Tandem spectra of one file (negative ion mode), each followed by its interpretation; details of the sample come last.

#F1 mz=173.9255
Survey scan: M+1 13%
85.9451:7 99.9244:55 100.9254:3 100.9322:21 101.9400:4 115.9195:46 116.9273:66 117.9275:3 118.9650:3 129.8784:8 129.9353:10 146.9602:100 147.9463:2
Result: Reads as inorganic or metal-containing ion. (p = 0.80). RT 1.3 min. CE 21.5.

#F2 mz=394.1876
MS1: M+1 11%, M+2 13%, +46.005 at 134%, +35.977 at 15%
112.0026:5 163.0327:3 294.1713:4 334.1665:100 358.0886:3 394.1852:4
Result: Ion formula probably C20H28NO7-. (p = 0.78). RT 1.3 min. CE 21.5.
Peak formulas, by exact mass: 334.1665 C18H24NO5-; 394.1852 C20H28NO7- precursor

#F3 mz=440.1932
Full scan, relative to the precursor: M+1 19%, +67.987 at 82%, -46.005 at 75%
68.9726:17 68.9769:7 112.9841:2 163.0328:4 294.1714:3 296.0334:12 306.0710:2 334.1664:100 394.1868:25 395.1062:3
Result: The ion is C21H30NO9-. A better scan would help confirm this. (p = 0.90). RT 1.3 min. CE 21.5.
Peak formulas, by exact mass: 334.1664 C18H24NO5-; 394.1868 C20H28NO7-

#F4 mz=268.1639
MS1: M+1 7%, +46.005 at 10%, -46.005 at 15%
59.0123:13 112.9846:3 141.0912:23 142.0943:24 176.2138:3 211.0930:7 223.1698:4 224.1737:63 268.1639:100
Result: The ion is C15H23O4-. What was isolated is the M+1 isotope of that ion. RT 1.3 min. CE 21.5.

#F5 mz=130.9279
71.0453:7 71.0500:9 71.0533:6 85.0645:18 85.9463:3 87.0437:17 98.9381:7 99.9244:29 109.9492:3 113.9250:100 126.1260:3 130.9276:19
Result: Reads as inorganic or metal-containing ion. (p = 0.80) The spectrum may be mixed. RT 1.3 min. CE 21.5.

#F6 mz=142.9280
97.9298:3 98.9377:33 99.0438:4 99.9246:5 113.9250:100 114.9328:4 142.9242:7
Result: Reads as inorganic or metal-containing ion. (p = 0.80). RT 1.4 min. CE 21.5.

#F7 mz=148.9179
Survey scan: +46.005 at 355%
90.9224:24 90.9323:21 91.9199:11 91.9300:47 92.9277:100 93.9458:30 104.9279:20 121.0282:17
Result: Reads as inorganic or metal-containing ion. (p = 0.80). RT 1.3 min. CE 21.5.

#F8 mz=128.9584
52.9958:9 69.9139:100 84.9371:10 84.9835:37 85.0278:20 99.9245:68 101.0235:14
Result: Reads as inorganic or metal-containing ion. A better scan would help confirm this. (p = 0.78) The spectrum may be mixed. RT 1.4 min. CE 21.5.

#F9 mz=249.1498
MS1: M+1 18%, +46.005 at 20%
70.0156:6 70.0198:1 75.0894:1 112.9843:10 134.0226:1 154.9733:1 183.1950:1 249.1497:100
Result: Ion formula probably C15H21O3-. RT 1.3 min. CE 21.5.

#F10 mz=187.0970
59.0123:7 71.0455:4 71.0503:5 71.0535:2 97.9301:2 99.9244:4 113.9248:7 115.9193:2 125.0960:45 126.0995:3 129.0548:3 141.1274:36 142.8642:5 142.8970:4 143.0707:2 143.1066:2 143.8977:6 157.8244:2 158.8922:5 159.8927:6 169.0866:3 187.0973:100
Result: The ion is C9H15O4-. The spectrum may be mixed. RT 1.3 min. CE 21.5.

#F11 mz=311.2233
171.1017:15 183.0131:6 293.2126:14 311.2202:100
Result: A weak lead: FA 18:2;O2, C18H32O4, [M-H]-. (p = 0.52) The spectrum may be mixed. RT 1.4 min. CE 21.5.
Peak formulas, by exact mass: 171.1017 C9H15O3-; 293.2126 C18H29O3-; 311.2202 C18H31O4- precursor

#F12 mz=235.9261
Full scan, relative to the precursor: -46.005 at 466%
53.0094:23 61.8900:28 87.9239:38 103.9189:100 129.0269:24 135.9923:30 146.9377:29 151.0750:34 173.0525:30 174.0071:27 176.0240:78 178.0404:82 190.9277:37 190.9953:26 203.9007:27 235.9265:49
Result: Reads as inorganic or metal-containing ion. (p = 0.80). RT 1.4 min. CE 21.5.

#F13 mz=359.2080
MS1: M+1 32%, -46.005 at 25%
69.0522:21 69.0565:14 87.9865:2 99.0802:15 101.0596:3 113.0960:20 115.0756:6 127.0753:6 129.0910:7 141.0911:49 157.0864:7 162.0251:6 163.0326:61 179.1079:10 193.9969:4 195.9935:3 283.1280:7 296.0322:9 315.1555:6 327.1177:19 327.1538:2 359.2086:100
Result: Ion formula probably C18H31O7-. A better scan would help confirm this. RT 1.5 min. CE 21.5.

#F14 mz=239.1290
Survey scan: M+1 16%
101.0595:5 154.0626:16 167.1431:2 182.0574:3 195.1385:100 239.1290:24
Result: C13H19O4-; most likely C13H20O4 as [M-H]-. No structure assigned. The call may need more than this one scan. (p = 0.70). RT 1.3 min. CE 21.5.
Peak formulas, by exact mass: 154.0626 C8H10O3-•; 195.1385 C12H19O2-; 239.1290 C13H19O4- precursor

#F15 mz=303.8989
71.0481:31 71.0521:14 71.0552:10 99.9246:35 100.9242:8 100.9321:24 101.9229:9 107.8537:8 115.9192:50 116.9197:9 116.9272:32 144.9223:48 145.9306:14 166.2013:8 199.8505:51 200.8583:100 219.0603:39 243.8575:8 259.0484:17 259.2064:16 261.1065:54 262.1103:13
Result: Reads as inorganic or metal-containing ion. A better scan would help confirm this. (p = 0.78). RT 1.3 min. CE 21.5.

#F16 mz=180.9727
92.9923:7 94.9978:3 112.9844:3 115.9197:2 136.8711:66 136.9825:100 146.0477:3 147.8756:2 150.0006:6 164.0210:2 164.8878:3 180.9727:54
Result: Reads as inorganic or metal-containing ion. (p = 0.80) The spectrum may be mixed. RT 1.4 min. CE 21.5.

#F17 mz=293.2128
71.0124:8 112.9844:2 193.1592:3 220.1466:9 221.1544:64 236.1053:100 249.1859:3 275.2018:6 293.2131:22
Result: C18H29O3-; most likely C18H30O3 as [M-H]-. No structure assigned. The spectrum may be mixed. RT 1.4 min. CE 21.5.

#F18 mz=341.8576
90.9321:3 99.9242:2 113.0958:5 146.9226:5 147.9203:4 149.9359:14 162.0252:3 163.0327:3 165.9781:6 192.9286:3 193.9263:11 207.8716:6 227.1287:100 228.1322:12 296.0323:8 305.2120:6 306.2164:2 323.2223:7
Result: Reads as inorganic or metal-containing ion. A better scan would help confirm this. (p = 0.78) The spectrum may be mixed. RT 1.4 min. CE 21.5.

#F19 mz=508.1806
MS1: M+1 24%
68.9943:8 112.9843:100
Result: Ion formula probably C22H31NNaO11-. Another ion of the same compound would help confirm this. RT 1.3 min. CE 21.5.

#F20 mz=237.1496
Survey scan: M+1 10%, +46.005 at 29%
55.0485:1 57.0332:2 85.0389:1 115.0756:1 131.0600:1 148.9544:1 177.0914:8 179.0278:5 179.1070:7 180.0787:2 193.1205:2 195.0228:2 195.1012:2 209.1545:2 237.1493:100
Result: The ion is C14H21O3-. A better scan would help confirm this. (p = 0.95). RT 1.3 min. CE 21.5.
Peak formulas, by exact mass: 115.0756 C6H11O2-; 177.0914 C11H13O2-; 179.1070 C11H15O2-; 180.0787 C10H12O3-•; 209.1545 C13H21O2-; 237.1493 C14H21O3- precursor

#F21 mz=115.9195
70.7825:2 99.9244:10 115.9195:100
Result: Reads as inorganic or metal-containing ion. A better scan would help confirm this. (p = 0.78). RT 1.5 min. CE 21.5.

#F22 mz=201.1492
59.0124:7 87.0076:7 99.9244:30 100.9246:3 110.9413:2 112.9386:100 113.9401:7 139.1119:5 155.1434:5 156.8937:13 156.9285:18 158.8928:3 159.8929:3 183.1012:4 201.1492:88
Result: Ion formula probably C11H21O3-. A better scan would help confirm this. The spectrum may be mixed. RT 1.4 min. CE 21.5.

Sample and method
Source: Solanum lycopersicum
Acquired on: Thermo Q Exactive Plus Orbitrap
Preparation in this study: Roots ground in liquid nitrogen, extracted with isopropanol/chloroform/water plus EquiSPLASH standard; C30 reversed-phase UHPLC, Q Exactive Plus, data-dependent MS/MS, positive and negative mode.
Sample metadata: method: C30 reversed phase, negative mode; treatment: control (no waterlogging); strain: Moneymaker; material: roots; extract: isopropanol/chloroform/methanol lipid extraction
Study: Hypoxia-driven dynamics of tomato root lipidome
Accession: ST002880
